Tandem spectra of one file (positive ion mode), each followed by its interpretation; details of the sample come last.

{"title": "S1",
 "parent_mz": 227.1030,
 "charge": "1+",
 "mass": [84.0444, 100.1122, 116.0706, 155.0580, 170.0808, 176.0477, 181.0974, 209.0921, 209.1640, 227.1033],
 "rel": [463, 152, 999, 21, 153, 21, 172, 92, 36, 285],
 "ion": ["C4H6NO+", "", "C5H10NO2+", "", "C8H12NO3+ loss of C2H3NO", "", "C9H13N2O2+ loss of CH2O2", "C10H13N2O3+ loss of H2O", "", "C10H15N2O4+ precursor"]}
Assignment: [M+H]+ of C10H14N2O4; a weak lead is PyroGlu-Pro, O=C1CCC(C(=O)N2CCCC2C(=O)O)N1 or something close to it. Class: Carboxylic acids and derivatives. (p = 0.52). tR 0.6 min.
Ranked candidates for C10H14N2O4 [M+H]+: PyroGlu-Pro, O=C1CCC(C(=O)N2CCCC2C(=O)O)N1, p=0.52; CC1=NC(C(=O)N2CCCC2C(=O)O)CO1, p=0.05; Cyclo(Pro-Glu), O=C(O)CCC1NC(=O)C2CCCN2C1=O, p=0.03; other, p=0.40

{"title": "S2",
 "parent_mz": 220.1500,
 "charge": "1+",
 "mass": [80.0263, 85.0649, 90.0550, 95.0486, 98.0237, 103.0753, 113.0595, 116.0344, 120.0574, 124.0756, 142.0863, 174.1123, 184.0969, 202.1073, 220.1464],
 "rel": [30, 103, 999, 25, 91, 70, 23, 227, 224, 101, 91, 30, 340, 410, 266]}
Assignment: Formula: undetermined. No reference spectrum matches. tR 0.6 min.

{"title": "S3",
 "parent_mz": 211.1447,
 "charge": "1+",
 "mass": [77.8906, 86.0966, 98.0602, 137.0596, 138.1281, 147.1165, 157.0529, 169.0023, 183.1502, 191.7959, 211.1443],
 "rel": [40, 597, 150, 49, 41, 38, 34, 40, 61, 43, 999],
 "ion": ["", "C5H12N+", "C5H8NO+", "C8H9O2+ loss of C3H10N2", "C9H16N+ loss of C2H3NO2", "", "", "", "C10H19N2O+ loss of CO", "", "C11H19N2O2+ precursor"]}
Assignment: [M+H]+ of C11H18N2O2; a weak lead is Cyclo(proline-leucine), CC(C)CC1NC(=O)C2CCCN2C1=O or something close to it. Class: Carboxylic acids and derivatives. (p = 0.50). tR 0.3 min.
Ranked candidates for C11H18N2O2 [M+H]+: Cyclo(proline-leucine), CC(C)CC1NC(=O)C2CCCN2C1=O, p=0.41; other, p=0.59

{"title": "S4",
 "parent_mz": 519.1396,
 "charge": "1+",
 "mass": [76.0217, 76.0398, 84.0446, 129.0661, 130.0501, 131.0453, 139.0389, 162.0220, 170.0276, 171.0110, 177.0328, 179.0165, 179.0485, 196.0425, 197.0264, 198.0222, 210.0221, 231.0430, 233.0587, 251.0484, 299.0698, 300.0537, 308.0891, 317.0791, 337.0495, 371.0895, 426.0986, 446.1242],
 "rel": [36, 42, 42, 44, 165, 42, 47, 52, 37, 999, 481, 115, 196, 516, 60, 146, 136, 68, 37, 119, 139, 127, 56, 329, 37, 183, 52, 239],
 "ion": ["", "C2H6NO2+", "C4H6NO+", "C5H9N2O2+", "C5H8NO3+", "C4H7N2O3+", "C7H7O3+", "C5H8NO3S+", "", "C7H7O3S+", "", "C9H7O2S+", "", "C9H10NO2S+", "C9H9O3S+", "C8H8NO3S+", "C9H8NO3S+", "", "", "", "C12H15N2O5S+", "C12H14NO6S+", "", "C12H17N2O6S+", "", "", "C17H20N3O8S+ loss of C2H7NO3", "C17H24N3O9S+ loss of C2H3NO2"]}
Assignment: Likely formula C19H26N4O11S ([M+H]+, ion C19H27N4O11S+). (p = 0.81). tR 0.5 min.

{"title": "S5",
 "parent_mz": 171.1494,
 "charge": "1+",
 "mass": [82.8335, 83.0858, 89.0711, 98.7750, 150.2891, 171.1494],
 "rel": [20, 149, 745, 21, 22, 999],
 "ion": ["", "C6H11+ loss of C3H8N2O", "C3H9N2O+ loss of C6H10", "", "", "C9H19N2O+ precursor"]}
Assignment: Likely formula C9H18N2O ([M+H]+, ion C9H19N2O+). (p = 0.93). tR 0.1 min.
Ranked candidates for C9H18N2O [M+H]+: 2-amino-N-cyclohexylpropanamide, CC(N)C(=O)NC1CCCCC1, p=0.04; 2-(methylamino)-N-(1-methylcyclopentyl)acetamide, CNCC(=O)NC1(C)CCCC1, p=0.04; 1-Cyclohexyl-3-ethylurea, CCNC(=O)NC1CCCCC1, p=0.04; other, p=0.88

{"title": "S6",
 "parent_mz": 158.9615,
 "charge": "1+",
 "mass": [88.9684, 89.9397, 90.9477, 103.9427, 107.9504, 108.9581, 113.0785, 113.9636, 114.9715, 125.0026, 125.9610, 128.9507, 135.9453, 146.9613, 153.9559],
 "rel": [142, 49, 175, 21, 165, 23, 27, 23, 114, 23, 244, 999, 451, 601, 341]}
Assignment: Likely inorganic or metal-containing ion. (p = 0.80). tR 0.6 min.

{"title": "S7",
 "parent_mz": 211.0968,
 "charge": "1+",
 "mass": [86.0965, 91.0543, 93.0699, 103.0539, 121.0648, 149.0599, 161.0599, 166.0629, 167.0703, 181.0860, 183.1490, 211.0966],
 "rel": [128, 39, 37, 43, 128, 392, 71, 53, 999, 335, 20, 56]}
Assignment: Mass differences fit CH2O to 181.0860. Formula: undetermined. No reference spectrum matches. tR 0.5 min.

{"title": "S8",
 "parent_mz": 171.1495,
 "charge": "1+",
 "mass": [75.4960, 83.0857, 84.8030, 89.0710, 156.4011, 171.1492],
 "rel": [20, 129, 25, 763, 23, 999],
 "ion": ["", "C6H11+ loss of C3H8N2O", "", "C3H9N2O+ loss of C6H10", "", "C9H19N2O+ precursor"]}
Assignment: Likely formula C9H18N2O ([M+H]+, ion C9H19N2O+). (p = 0.93). tR 0.2 min.
Ranked candidates for C9H18N2O [M+H]+: 2-amino-N-cyclohexylpropanamide, CC(N)C(=O)NC1CCCCC1, p=0.04; 2-(methylamino)-N-(1-methylcyclopentyl)acetamide, CNCC(=O)NC1(C)CCCC1, p=0.04; 1-Cyclohexyl-3-ethylurea, CCNC(=O)NC1CCCCC1, p=0.04; other, p=0.88

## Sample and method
Sample origin: Zea mays, Bacillus subtilis
Acquired on: Q-Exactive
Preparation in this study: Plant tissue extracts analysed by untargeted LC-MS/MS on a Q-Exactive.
This injection: material: root; time: time point T2
Data set: Corn Time Laps II
Repository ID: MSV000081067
